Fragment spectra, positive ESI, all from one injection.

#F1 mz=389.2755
<201.1233, 100> C9H17N2O3+
<189.1597, 45> C9H21N2O2+
<271.1652, 13> C13H23N2O4+
<389.2759, 12> C18H37N4O5+ precursor
<154.0863, 8> C8H12NO2+
<100.0393, 7> C4H6NO2+
<165.1023, 6> C9H13N2O+
<202.1269, 5>
<102.0913, 5> C5H12NO+
<190.1632, 2>
<138.0913, 2>
-> [M+H]+ of C18H36N4O5; a weak lead is CCCC(=O)N(O)CCCCCNC(=O)CCC(=O)N(O)CCCCCN or something close to it. Likely class: Fatty Acyls. (p = 0.52). Retention time: 198 s.
Possible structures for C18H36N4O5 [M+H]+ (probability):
- 0.47 CCCC(=O)N(O)CCCCCNC(=O)CCC(=O)N(O)CCCCCN
- 0.53 other

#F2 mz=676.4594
<243.1338, 100> C11H19N2O4+
<201.1231, 59> C9H17N2O3+
<389.2756, 46> C18H37N4O5+
<443.2496, 14> C20H35N4O7+
<189.1596, 13> C9H21N2O2+
<257.1494, 8> C12H21N2O4+
<401.2392, 8> C18H33N4O6+
<244.1373, 7>
<390.2789, 6>
<271.1650, 5> C13H23N2O4+
<375.2600, 5> C17H35N4O5+
<283.1286, 4>
<183.1127, 3>
<165.1021, 3>
<361.2443, 3>
<202.1266, 3>
<144.1018, 2>
<444.2529, 2>
-> Likely formula C31H58N6O9 ([M+NH4]+, ion C31H62N7O9+). (p = 0.80). Retention time: 198 s.
Possible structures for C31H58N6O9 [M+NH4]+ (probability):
- 0.15 CCCC(=O)N(O)CCCCCNC(=O)CCC(=O)N(O)CCCCCNC(=O)CCC(=O)N(O)CCCCCNC(=O)C(C)C (in silico)
- 0.04 CCCCCC(=O)NCCCCCN(O)C(=O)CCC(=O)NCCCCCN(O)C(=O)CCC(=O)NCCCCCN(O)C(C)=O
- 0.04 CCCC(=O)NCCCCCN(O)C(=O)CCC(=O)NCCCCCN(O)C(=O)CCC(=O)NCCCCCN(O)C(=O)CCC (in silico)
- 0.77 other

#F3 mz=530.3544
<156.1019, 100> C8H14NO2+
<201.1232, 30> C9H17N2O3+
<375.2601, 18> C17H35N4O5+
<175.1441, 12> C8H19N2O2+
<257.1495, 6> C12H21N2O4+
<157.1052, 4>
<100.0392, 4>
<283.1288, 3>
<376.2635, 2>
-> Likely formula C25H47N5O7 ([M+H]+, ion C25H48N5O7+). This ion alone may not settle the call. (p = 0.77). Retention time: 212 s.

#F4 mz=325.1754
<325.1760, 100> C16H25N2O5+ precursor
<212.0918, 39> C10H14NO4+
<184.0968, 30> C9H14NO3+
<138.0914, 28> C8H12NO+
<120.0446, 19> C7H6NO+
<269.1497, 18> C13H21N2O4+ loss of C3H4O
<166.0866, 18> C9H12NO2+
<194.0811, 16> C10H12NO3+
<279.1703, 13> C15H23N2O3+ loss of CH2O2
<216.0658, 10>
<307.0187, 8>
<234.0761, 7>
<253.1908, 7> C14H25N2O2+ loss of C2O3
<261.1601, 5> C15H21N2O2+ loss of CH2O2 + H2O
<123.0806, 5> C8H11O+
<263.1027, 4> C13H15N2O4+ loss of C3H10O
<279.1342, 4> C14H19N2O4+ loss of C2H6O
<136.1118, 4> C9H14N+
<307.2025, 4>
<262.1184, 4>
<136.0756, 4> C8H10NO+
<115.0391, 4> C5H7O3+
<167.0816, 3> C8H11N2O2+
<252.1231, 3> C13H18NO4+ loss of C3H7NO
<101.0597, 3> C5H9O2+
<179.1548, 3> C11H19N2+
<162.1275, 3> C11H16N+
<195.0616, 3>
<235.1804, 3> C14H23N2O+ loss of C2H2O4
<307.1654, 3> C16H23N2O4+ loss of H2O
<288.3475, 2>
<100.0910, 2>
<113.0602, 2> C6H9O2+
-> Likely formula C16H24N2O5 ([M+H]+, ion C16H25N2O5+). (p = 0.80). Retention time: 193 s.
Possible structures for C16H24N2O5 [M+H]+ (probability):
- 0.14 CC(C)CNC(=O)COC(=O)CN1C(=O)C2CCCCC2C1=O
- 0.04 CC(C)NC(=O)C(C)OC(=O)CN1C(=O)C2CCCCC2C1=O
- 0.03 CC(C)(C)NC(=O)COC(=O)CN1C(=O)C2CCCCC2C1=O
- 0.79 other

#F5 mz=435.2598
<225.1234, 100> C11H17N2O3+
<223.1442, 80> C12H19N2O2+
<167.1543, 66> C10H19N2+
<195.1492, 51> C11H19N2O+
<261.1347, 24> C13H17N4O2+
<367.0964, 22>
<128.0706, 16> C6H10NO2+
<132.0808, 9> C9H10N+
<224.1478, 7>
<226.1270, 6>
<130.0650, 5> C9H8N+
<168.1576, 4>
<349.0862, 4>
<166.0497, 4>
<395.0909, 3>
<120.0807, 3>
<196.1527, 3>
<213.1230, 3>
<116.0705, 3>
<320.1968, 3>
<229.1549, 3>
<128.1067, 3>
<435.2602, 2> C22H35N4O5+ precursor
-> Likely formula C22H34N4O5 ([M+H]+, ion C22H35N4O5+). (p = 0.81). Retention time: 180 s.

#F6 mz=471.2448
<312.1554, 100> C14H22N3O5+
<227.0662, 51> C9H11N2O5+
<340.1504, 42> C15H22N3O6+
<294.1447, 36> C14H20N3O4+
<132.1019, 32> C6H14NO2+
<211.1076, 30> C10H15N2O3+
<102.0549, 14> C4H8NO2+
<209.0556, 13> C9H9N2O4+
<313.1589, 9>
<245.1859, 7> C12H25N2O3+
<427.3025, 7>
<136.0755, 5> C8H10NO+
<201.1233, 4> C9H17N2O3+
<284.1125, 4> C13H18NO6+
<277.1183, 4> C14H17N2O4+
<283.1289, 4> C13H19N2O5+
<181.0604, 4> C8H9N2O3+
<266.1498, 4> C13H20N3O3+
<120.0809, 4>
<116.0704, 4>
<407.2284, 4>
<184.0966, 4>
<212.0916, 4>
<256.1177, 3>
<243.1340, 3>
<341.1528, 3>
<228.0697, 3>
<208.1085, 2>
<169.0976, 2>
<295.1466, 2>
-> Ion formula probably C21H35N4O8+. (p = 0.58). Retention time: 196 s.

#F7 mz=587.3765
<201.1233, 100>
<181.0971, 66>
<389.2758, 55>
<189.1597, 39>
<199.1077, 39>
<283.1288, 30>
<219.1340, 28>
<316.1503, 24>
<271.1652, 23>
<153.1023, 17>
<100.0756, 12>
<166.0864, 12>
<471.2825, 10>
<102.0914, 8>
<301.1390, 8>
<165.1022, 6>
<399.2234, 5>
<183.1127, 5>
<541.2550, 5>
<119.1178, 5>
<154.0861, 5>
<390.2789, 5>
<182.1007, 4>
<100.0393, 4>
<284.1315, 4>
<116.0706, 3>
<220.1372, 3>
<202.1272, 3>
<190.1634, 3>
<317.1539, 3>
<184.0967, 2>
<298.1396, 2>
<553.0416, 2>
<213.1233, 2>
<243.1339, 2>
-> Small ions: 165.1022 C9H13N2O+, 153.1023 C8H13N2O+, 102.0914 C5H12NO+, 100.0756 C5H10NO+. Ranked ion formulas (unconfirmed): C27H51N6O8+ 0.50. Retention time: 197 s.

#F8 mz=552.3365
<552.3365, 100> C25H47N5NaO7+ precursor
<379.2316, 11> C17H32N4NaO4+
<396.2107, 2> C17H31N3NaO6+
<296.1944, 2> C13H27N3NaO3+
<479.2480, 2> C21H36N4NaO7+ loss of C4H11N
<196.0946, 1> C8H15NNaO3+
<380.2363, 1>
<279.1316, 1> C12H20N2NaO4+
<213.1231, 1> C10H17N2O3+
-> Likely formula C25H47N5O7 ([M+Na]+, ion C25H47N5NaO7+). Likely class: Fatty Acyls. (p = 0.83). Retention time: 212 s.

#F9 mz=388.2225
<201.1385, 100> C13H17N2+
<257.1284, 63> C15H17N2O2+
<201.1237, 57> C9H17N2O3+
<291.1702, 57> C16H23N2O3+ loss of C5H7NO
<229.1336, 52> C14H17N2O+
<120.0808, 42> C8H10N+
<132.0808, 38> C9H10N+
<189.1597, 25> C9H21N2O2+
<388.2234, 21> C21H30N3O4+ precursor
<202.1421, 10>
<116.0706, 8> C5H10NO2+
<271.1651, 8> C13H23N2O4+
<292.1736, 7>
<258.1323, 6>
<230.1369, 5>
<100.0392, 5> C4H6NO2+
<165.1022, 5> C9H13N2O+
<245.1282, 4>
<154.0860, 4>
<275.1391, 4>
<144.1018, 3>
<126.0549, 3>
<252.1225, 3>
<245.1648, 3>
<133.0840, 2>
-> Likely formula C21H29N3O4 ([M+H]+, ion C21H30N3O4+). Likely class: Carboxylic acids and derivatives. (p = 0.85). Retention time: 204 s.

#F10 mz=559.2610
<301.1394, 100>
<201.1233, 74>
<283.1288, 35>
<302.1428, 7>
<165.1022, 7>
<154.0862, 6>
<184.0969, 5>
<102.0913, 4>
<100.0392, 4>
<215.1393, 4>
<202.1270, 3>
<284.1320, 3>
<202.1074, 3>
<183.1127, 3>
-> Ranked ion formulas (unconfirmed): C33H36FN2O5+ 0.88; C24H39N4O11+ 0.12. Top candidate: [M+H]+ of C33H35FN2O5. If C33H36FN2O5+: peaks explained: 301.1394 C22H18F+, 283.1288 C13H19N2O5+, 201.1233 C9H17N2O3+, 184.0969 C9H14NO3+, 165.1022 C9H13N2O+, 154.0862 C8H12NO2+, 102.0913 C5H12NO+. Retention time: 205 s.

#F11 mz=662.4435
<243.1339, 100> C11H19N2O4+
<201.1232, 58> C9H17N2O3+
<375.2600, 47> C17H35N4O5+
<443.2497, 14> C20H35N4O7+
<175.1440, 11> C8H19N2O2+
<244.1374, 7>
<401.2393, 7> C18H33N4O6+
<376.2633, 6>
<257.1494, 5> C12H21N2O4+
<283.1286, 3>
<202.1267, 3>
<361.2444, 3>
<165.1022, 3>
<183.1127, 3>
<144.1018, 2>
<444.2530, 2>
-> Likely formula C30H56N6O9 ([M+NH4]+, ion C30H60N7O9+). (p = 0.73). Retention time: 184 s.
Possible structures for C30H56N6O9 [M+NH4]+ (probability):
- 0.13 CC(=O)N(O)CCCCCNC(=O)CCC(=O)N(O)CCCCCNC(=O)CCC(=O)N(O)CCCCCNC(=O)CC(C)C
- 0.06 CCCC(=O)N(O)CCCCCNC(=O)CCC(=O)N(O)CCCCCNC(=O)CCC(=O)N(O)CCCCCNC(=O)CC (in silico)
- 0.03 CCCCC(=O)NCCCCCN(O)C(=O)CCC(=O)NCCCCCN(O)C(=O)CCC(=O)NCCCCCN(O)C(C)=O
- 0.78 other

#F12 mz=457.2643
<283.1288, 100> C13H19N2O5+
<257.1496, 23> C12H21N2O4+
<201.1233, 16> C9H17N2O3+
<165.1023, 15> C9H13N2O+
<184.0968, 15> C9H14NO3+
<175.1441, 12> C8H19N2O2+
<140.1069, 10> C8H14NO+
<284.1323, 10>
<183.1128, 8> C9H15N2O2+
<157.1336, 7> C8H17N2O+
<211.1077, 5> C10H15N2O3+
<100.0393, 5> C4H6NO2+
<154.0862, 5> C8H12NO2+
<457.2658, 4> C21H37N4O7+ precursor
<301.1396, 4> C13H21N2O6+
<168.1019, 4> C9H14NO2+
<228.0864, 3>
<229.1183, 3>
<128.1068, 3>
<102.0912, 3>
<229.1547, 2>
<166.0864, 2>
<282.1455, 2>
-> Ion formula probably C21H37N4O7+. (p = 0.71). Retention time: 185 s.

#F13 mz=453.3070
<223.1442, 100> C12H19N2O2+
<195.1492, 31> C11H19N2O+
<167.1543, 24> C10H19N2+
<336.2283, 12> C18H30N3O3+
<224.1480, 7>
<239.1755, 3>
<211.1806, 2>
<196.1524, 2>
<453.3072, 2> C23H41N4O5+ precursor
-> Likely formula C23H40N4O5 ([M+H]+, ion C23H41N4O5+). (p = 0.73). Retention time: 197 s.

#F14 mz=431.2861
<257.1496, 100> C12H21N2O4+
<201.1233, 89> C9H17N2O3+
<243.1340, 27> C11H19N2O4+
<258.1532, 9>
<165.1023, 9> C9H13N2O+
<175.1441, 8> C8H19N2O2+
<158.1176, 7> C8H16NO2+
<102.0913, 5> C5H12NO+
<202.1270, 4>
<189.1597, 4>
<154.0862, 3>
<183.1129, 3>
<271.1653, 3>
<144.1018, 2>
<100.0392, 2>
-> Ion formula probably C20H39N4O6+. (p = 0.51). Retention time: 178 s.

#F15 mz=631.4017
<243.1340, 100> C11H19N2O4+
<201.1233, 80> C9H17N2O3+
<389.2758, 33> C18H37N4O5+
<189.1597, 15> C9H21N2O2+
<244.1375, 8>
<401.2395, 8> C18H33N4O6+
<443.2498, 6> C20H35N4O7+
<202.1267, 6>
<271.1651, 5> C13H23N2O4+
<165.1022, 5> C9H13N2O+
<227.1390, 5> C11H19N2O3+
<390.2793, 5>
<257.1494, 4> C12H21N2O4+
<283.1289, 4>
<144.1019, 3>
<228.1426, 3>
<183.1128, 3>
<102.0912, 3>
<154.0861, 3>
<361.2449, 2>
<100.0393, 2>
-> [M+H]+ of C29H54N6O9; a weak lead is CCCC(=O)NCCCCCN(O)C(=O)CCC(=O)NCCCCCN(O)C(=O)CCC(=O)NCCCCCN(O)C(C)=O or something close to it. Likely class: Fatty Acyls. (p = 0.53). Retention time: 213 s.
Possible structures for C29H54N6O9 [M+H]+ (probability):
- 0.30 CC(=O)N(O)CCCCCNC(=O)CCC(=O)N(O)CCCCCNC(=O)CCC(=O)N(O)CCCCCNC(=O)C(C)C
- 0.29 CCCC(=O)NCCCCCN(O)C(=O)CCC(=O)NCCCCCN(O)C(=O)CCC(=O)NCCCCCN(O)C(C)=O
- 0.41 other

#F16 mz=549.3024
<277.1659, 100>
<234.1237, 68> C12H16N3O2+
<249.1710, 49> C13H21N4O+
<390.2500, 23>
<278.1697, 9>
<235.1275, 6>
<229.1548, 5> C11H21N2O3+
<250.1747, 4>
<362.2551, 4>
<391.2531, 4>
<110.0714, 3>
<116.0706, 3>
<136.0869, 2>
-> Ion formula probably C26H41N6O7+. This scan alone may not settle the call. (p = 0.67). Retention time: 191 s.

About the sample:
Sample origin: Mucilaginibacter sp. YR332
Acquired on: Q Exactive
Extract: methanol-water (1:1)
Strain: Mucilaginibacter sp. YR332
Material: culture supernatant
Method: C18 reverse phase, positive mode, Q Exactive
Medium: R2A
Title: Populus trees 153 microbial isolates
Tags: Populus tree, Plant-microbiome
